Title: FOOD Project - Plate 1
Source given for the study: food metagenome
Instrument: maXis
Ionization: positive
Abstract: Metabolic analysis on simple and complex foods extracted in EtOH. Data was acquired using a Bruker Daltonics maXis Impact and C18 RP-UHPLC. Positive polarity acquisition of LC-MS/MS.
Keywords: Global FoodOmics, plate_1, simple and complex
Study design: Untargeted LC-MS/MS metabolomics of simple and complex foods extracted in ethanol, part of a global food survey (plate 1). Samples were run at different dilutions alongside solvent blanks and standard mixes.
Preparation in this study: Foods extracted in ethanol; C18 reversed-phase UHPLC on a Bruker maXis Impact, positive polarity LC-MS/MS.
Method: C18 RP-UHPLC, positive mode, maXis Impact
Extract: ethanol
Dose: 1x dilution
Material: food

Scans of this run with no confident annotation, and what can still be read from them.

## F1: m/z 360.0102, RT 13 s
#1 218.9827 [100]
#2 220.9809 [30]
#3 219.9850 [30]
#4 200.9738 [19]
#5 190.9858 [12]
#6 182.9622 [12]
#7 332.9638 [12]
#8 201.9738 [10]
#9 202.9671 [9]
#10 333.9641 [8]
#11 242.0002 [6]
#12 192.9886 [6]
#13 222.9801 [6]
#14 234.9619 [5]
Likely inorganic or metal-containing ion.

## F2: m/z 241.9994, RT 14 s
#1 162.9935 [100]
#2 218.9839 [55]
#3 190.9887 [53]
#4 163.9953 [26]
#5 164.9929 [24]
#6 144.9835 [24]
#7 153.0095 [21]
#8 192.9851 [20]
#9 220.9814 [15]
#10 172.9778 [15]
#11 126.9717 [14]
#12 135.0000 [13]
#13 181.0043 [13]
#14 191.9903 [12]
Likely inorganic or metal-containing ion.

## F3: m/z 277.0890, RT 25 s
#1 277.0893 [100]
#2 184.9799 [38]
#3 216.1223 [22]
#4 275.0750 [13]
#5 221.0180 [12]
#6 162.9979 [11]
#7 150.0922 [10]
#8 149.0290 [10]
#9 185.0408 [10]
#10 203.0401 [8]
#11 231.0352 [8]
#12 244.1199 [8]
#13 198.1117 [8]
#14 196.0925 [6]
Unknown.

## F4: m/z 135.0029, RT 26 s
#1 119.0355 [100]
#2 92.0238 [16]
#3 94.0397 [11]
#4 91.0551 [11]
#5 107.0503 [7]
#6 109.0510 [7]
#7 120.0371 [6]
Not annotated.

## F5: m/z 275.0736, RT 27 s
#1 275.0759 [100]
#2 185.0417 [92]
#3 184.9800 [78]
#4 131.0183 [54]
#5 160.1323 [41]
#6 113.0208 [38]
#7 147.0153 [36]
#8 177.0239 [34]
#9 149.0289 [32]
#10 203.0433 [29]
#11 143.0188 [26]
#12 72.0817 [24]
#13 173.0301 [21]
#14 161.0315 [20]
Losses from the precursor: C6H10O5 to 113.0208. Low-mass fragments fit 72.0817 C4H10N+.

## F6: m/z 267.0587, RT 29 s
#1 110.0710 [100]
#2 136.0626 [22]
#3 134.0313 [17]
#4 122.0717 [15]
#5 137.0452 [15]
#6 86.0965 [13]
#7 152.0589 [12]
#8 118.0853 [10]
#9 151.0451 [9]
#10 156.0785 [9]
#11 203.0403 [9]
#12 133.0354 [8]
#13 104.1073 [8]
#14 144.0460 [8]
Unassigned.

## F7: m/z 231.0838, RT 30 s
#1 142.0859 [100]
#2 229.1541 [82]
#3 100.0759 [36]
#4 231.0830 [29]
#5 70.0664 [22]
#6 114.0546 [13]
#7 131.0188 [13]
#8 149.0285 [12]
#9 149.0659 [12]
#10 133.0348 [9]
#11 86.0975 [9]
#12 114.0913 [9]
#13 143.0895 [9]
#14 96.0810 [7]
Low-mass fragments fit 114.0546 C5H8NO2+, 96.0810 C6H10N+.

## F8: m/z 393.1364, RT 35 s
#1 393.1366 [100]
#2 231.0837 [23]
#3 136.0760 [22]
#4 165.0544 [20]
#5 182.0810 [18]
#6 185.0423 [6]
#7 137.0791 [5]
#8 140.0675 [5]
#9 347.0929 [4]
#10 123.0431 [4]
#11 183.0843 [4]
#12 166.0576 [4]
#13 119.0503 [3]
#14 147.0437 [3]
Losses from the precursor: C2H6O to 347.0929, C6H10O5 to 231.0837.

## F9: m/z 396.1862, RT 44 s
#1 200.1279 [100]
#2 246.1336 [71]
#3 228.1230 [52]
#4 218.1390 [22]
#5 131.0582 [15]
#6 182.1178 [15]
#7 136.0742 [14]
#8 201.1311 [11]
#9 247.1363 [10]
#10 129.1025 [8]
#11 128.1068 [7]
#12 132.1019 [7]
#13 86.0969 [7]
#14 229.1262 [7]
Ion C16H30NO10+, likely [M+H]+ of C16H29NO10; structure open.
Assigned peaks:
  246.1336 C11H20NO5+
  228.1230 C11H18NO4+
  218.1390 C10H20NO4+
  200.1279 C10H18NO3+
  182.1178 C10H16NO2+
  132.1019 C6H14NO2+
  128.1068 C7H14NO+
  86.0969 C5H12N+

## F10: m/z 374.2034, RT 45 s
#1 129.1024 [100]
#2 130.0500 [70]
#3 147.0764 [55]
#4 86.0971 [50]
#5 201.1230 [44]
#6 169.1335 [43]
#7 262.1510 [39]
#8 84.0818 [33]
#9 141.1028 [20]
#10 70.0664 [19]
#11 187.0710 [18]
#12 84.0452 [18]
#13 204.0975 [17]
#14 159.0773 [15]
Tentative composition C15H28N5O6+.
Candidates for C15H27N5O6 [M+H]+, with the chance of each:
  Asn-Ile-Gln, CCC(C)C(NC(=O)C(N)CC(N)=O)C(=O)NC(CCC(N)=O)C(=O)O, p=0.07
  Leu-Asn-Gln, CC(C)CC(N)C(=O)NC(CC(N)=O)C(=O)NC(CCC(N)=O)C(=O)O, p=0.05
  Asn-Leu-Gln, CC(C)CC(NC(=O)C(N)CC(N)=O)C(=O)NC(CCC(N)=O)C(=O)O, p=0.04
  none of these, p=0.84
Assigned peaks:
  262.1510 C9H20N5O4+
  204.0975 C7H14N3O4+
  201.1230 C9H17N2O3+
  187.0710 C7H11N2O4+
  169.1335 C9H17N2O+
  159.0773 C6H11N2O3+
  147.0764 C5H11N2O3+
  141.1028 C7H13N2O+
  130.0500 C5H8NO3+
  86.0971 C5H12N+
  84.0818 C5H10N+
  84.0452 C4H6NO+

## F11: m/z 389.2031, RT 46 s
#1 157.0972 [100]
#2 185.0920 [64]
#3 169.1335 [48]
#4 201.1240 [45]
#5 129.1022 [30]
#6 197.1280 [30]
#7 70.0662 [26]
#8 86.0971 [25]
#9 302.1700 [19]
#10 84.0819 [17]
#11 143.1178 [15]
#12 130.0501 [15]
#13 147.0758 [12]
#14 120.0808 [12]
Tentative composition C16H29N4O7+.
Assigned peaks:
  302.1700 C13H24N3O5+ (loss of C3H5NO2)
  201.1240 C9H17N2O3+
  197.1280 C10H17N2O2+
  185.0920 C8H13N2O3+
  169.1335 C9H17N2O+
  157.0972 C7H13N2O2+
  147.0758 C5H11N2O3+
  143.1178 C7H15N2O+
  130.0501 C5H8NO3+
  120.0808 C8H10N+
  86.0971 C5H12N+
  84.0819 C5H10N+
  70.0662 C4H8N+

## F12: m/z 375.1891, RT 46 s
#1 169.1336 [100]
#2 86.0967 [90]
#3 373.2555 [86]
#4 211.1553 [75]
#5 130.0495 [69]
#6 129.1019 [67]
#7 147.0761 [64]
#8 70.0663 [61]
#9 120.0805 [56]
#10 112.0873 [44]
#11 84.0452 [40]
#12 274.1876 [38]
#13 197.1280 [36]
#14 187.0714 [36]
Tentative composition C15H27N4O7+. The call may need more than this one scan.
Assigned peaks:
  211.1553 C10H19N4O+
  197.1280 C10H17N2O2+
  187.0714 C7H11N2O4+
  169.1336 C9H17N2O+
  147.0761 C5H11N2O3+
  130.0495 C5H8NO3+
  120.0805 C8H10N+
  112.0873 C5H10N3+
  86.0967 C5H12N+
  84.0452 C4H6NO+
  70.0663 C4H8N+

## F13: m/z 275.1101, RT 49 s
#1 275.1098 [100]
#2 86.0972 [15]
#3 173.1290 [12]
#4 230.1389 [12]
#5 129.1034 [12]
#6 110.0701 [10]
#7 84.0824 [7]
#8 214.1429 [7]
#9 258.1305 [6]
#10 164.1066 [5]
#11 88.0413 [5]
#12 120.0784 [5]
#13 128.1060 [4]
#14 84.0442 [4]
Low-mass fragments fit 84.0442 C4H6NO+. Possible markers: 84.0442 (glutamate or glutamine fragment).

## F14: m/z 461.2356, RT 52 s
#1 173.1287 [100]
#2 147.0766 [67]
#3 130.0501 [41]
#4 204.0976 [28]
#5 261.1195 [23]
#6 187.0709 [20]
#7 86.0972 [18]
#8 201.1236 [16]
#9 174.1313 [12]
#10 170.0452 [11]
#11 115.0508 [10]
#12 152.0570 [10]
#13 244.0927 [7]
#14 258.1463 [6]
Low-mass fragments fit 130.0501 C5H8NO3+, 86.0972 C5H12N+. Possible markers: 86.0972 (leucine or isoleucine immonium).

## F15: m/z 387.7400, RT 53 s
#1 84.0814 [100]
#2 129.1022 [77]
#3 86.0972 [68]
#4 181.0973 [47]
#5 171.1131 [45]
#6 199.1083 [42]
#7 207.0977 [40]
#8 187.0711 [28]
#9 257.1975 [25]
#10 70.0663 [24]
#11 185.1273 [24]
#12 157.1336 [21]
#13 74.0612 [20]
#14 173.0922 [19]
Low-mass fragments fit 86.0972 C5H12N+, 84.0814 C5H10N+, 74.0612 C3H8NO+, 70.0663 C4H8N+. Possible markers: 86.0972 (leucine or isoleucine immonium), 84.0814 (lysine or pipecolate immonium), 70.0663 (proline immonium).
